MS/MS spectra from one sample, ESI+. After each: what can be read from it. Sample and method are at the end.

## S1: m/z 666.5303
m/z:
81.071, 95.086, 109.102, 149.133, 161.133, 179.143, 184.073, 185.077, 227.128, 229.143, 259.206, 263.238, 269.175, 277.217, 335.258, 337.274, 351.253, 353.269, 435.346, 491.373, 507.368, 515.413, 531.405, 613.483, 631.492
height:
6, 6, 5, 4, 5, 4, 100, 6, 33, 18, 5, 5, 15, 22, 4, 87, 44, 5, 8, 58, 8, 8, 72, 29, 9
Low-mass fragments fit 161.133 C12H17+, 95.086 C7H11+. No formula scored well. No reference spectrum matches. tR 14.9 min.

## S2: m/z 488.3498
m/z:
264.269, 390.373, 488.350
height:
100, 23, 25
Likely the lipid CerP 26:1;O2 (C26H52NO6P, [M+H-H2O]+). tR 14.9 min.
Peak assignments: 488.350 precursor; 390.373 C26H48NO+ (loss of H3PO4); 264.269 C18H34N+

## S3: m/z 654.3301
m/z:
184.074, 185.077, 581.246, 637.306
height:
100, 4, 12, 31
Best ion formula, uncertain: C33H54NO8P2+. tR 14.9 min.
Peak assignments: 637.306 C33H51O8P2+ (loss of NH3); 581.246 C29H43O8P2+ (loss of C4H11N)

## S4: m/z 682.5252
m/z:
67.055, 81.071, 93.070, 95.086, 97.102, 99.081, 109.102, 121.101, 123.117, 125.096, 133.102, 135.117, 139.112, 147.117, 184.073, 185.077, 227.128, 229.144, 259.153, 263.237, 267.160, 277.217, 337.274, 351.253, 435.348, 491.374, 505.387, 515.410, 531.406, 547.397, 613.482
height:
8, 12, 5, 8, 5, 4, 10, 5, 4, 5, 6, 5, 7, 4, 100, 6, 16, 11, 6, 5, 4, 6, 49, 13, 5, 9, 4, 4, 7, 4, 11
Low-mass fragments fit 139.112 C9H15O+, 135.117 C10H15+, 133.102 C10H13+, 109.102 C8H13+, 95.086 C7H11+, 81.071 C6H9+. No formula scored well. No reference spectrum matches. tR 14.9 min.

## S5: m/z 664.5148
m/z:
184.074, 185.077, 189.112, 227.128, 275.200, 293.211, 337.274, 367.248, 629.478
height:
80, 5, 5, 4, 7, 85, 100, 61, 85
Losses from the precursor: H2O + NH3 to 629.478. Tentative formulas, best first: C39H70NO7+ 0.88. If right, neutral C39H69NO7, [M+H]+. Assuming C39H70NO7+: peaks explained: 629.478 C39H65O6+, 367.248 C21H35O5+, 337.274 C21H37O3+, 293.211 C18H29O3+, 275.200 C18H27O2+, 227.128 C12H19O4+, 189.112 C9H17O4+. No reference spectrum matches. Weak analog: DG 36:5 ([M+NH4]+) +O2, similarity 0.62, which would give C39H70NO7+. tR 15.0 min.

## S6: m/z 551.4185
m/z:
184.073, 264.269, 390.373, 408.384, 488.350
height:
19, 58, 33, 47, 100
Best ion formula, uncertain: C28H60N2O6P+. tR 15.0 min.
Ranked candidates for C28H56NO6P [M+NH4]+: CCCCCCCCCCCCCC=CC(O)C(COP(=O)(O)OCC)NC(=O)CCCCCCC (in silico) 0.09; not listed 0.91
Peak assignments: 488.350 C26H51NO5P+ (loss of C2H9NO); 408.384 C26H50NO2+; 390.373 C26H48NO+; 264.269 C18H34N+

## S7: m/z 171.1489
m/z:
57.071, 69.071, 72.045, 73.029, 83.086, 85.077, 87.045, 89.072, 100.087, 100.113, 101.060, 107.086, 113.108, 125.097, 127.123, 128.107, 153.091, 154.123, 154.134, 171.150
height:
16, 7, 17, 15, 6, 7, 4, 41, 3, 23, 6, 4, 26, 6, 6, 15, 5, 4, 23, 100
C9H19N2O+; most likely C9H18N2O as [M+H]+. No structure assigned. tR 15.0 min.
Peak assignments: 171.150 precursor; 154.123 C9H16NO+ (loss of NH3); 128.107 C7H14NO+ (loss of C2H5N); 127.123 C7H15N2+ (loss of C2H4O); 125.097 C8H13O+ (loss of CH6N2); 113.108 C6H13N2+ (loss of C3H6O); 107.086 C8H11+ (loss of CH8N2O); 100.113 C6H14N+ (loss of C3H5NO); 89.072 C3H9N2O+ (loss of C6H10); 85.077 C4H9N2+ (loss of C5H10O); 83.086 C6H11+ (loss of C3H8N2O); 72.045 C3H6NO+ (loss of C6H13N); 69.071 C5H9+; 57.071 C4H9+

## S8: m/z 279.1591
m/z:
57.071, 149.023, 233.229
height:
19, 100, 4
[M+H]+ of C16H22O4; a weak lead is Diisobutyl phthalate, CC(C)COC(=O)c1ccccc1C(=O)OCC(C)C or something close to it. tR 15.1 min.
Ranked candidates for C16H22O4 [M+H]+: Dibutyl phthalate, CCCCOC(=O)c1ccccc1C(=O)OCCCC 0.30; Diisobutyl phthalate, CC(C)COC(=O)c1ccccc1C(=O)OCC(C)C 0.19; MEHP, CCCCC(CC)COC(=O)c1ccccc1C(=O)O 0.07; not listed 0.44
Peak assignments: 149.023 C8H5O3+; 57.071 C4H9+

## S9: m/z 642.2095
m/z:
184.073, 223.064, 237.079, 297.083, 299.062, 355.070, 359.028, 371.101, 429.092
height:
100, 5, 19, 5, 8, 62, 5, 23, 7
Likely siloxane background ion. A better scan would help confirm this. tR 15.1 min.

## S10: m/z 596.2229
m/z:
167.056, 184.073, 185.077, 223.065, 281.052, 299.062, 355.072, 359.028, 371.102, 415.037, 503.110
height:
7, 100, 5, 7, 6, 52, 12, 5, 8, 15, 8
Likely siloxane background ion. tR 15.1 min.

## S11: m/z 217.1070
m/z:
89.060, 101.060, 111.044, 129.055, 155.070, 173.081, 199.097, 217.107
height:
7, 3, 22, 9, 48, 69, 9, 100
[M+H]+ of C10H16O5; best candidate, uncertain: Lactone G (AA-DEG), O=C1CCCCC(=O)OCCOCCO1. tR 15.2 min.
Ranked candidates for C10H16O5 [M+H]+: Lactone G (AA-DEG), O=C1CCCCC(=O)OCCOCCO1 0.62; not listed 0.38
Peak assignments: 217.107 precursor; 199.097 C10H15O4+ (loss of H2O); 173.081 C8H13O4+ (loss of C2H4O); 155.070 C8H11O3+ (loss of C2H6O2); 129.055 C6H9O3+ (loss of C4H8O2); 111.044 C6H7O2+; 101.060 C5H9O2+; 89.060 C4H9O2+

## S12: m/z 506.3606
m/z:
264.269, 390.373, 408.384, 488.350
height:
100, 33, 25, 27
Likely the lipid CerP 26:1;O2 (C26H52NO6P, [M+H]+). tR 15.2 min.
Peak assignments: 488.350 C26H51NO5P+ (loss of H2O); 408.384 C26H50NO2+ (loss of H3PO4); 264.269 C18H34N+

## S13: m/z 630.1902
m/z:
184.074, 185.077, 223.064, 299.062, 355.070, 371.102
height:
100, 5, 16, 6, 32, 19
Likely siloxane background ion. A better scan would help confirm this. tR 15.3 min.

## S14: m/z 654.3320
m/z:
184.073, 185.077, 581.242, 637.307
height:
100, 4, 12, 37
Best ion formula, uncertain: C33H54NO8P2+. tR 15.3 min.
Peak assignments: 637.307 C33H51O8P2+ (loss of NH3); 581.242 C29H43O8P2+ (loss of C4H11N)

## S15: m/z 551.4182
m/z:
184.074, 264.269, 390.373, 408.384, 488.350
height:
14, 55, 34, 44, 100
Best ion formula, uncertain: C28H60N2O6P+. tR 15.4 min.
Ranked candidates for C28H56NO6P [M+NH4]+: CCCCCCCCCCCCCC=CC(O)C(COP(=O)(O)OCC)NC(=O)CCCCCCC (in silico) 0.09; not listed 0.91
Peak assignments: 488.350 C26H51NO5P+ (loss of C2H9NO); 408.384 C26H50NO2+; 390.373 C26H48NO+; 264.269 C18H34N+

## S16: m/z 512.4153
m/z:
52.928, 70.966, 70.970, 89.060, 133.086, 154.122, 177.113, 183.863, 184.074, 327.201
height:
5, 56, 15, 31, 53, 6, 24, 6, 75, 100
Low-mass fragments fit 133.086 C6H13O3+, 89.060 C4H9O2+. Commonly read as 133.086 (polyethylene glycol unit), 89.060 (polyethylene glycol unit), though other structures fit. No formula scored well. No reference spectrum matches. tR 15.4 min.

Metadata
Acquired on: Q Exactive
Material: lipid standard mix
Run type: standard
Method: reverse phase LC, Q Exactive, positive mode
Project: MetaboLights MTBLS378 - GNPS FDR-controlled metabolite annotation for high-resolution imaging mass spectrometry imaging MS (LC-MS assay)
Tags: GNPS Metabolomics MetaboLights
MassIVE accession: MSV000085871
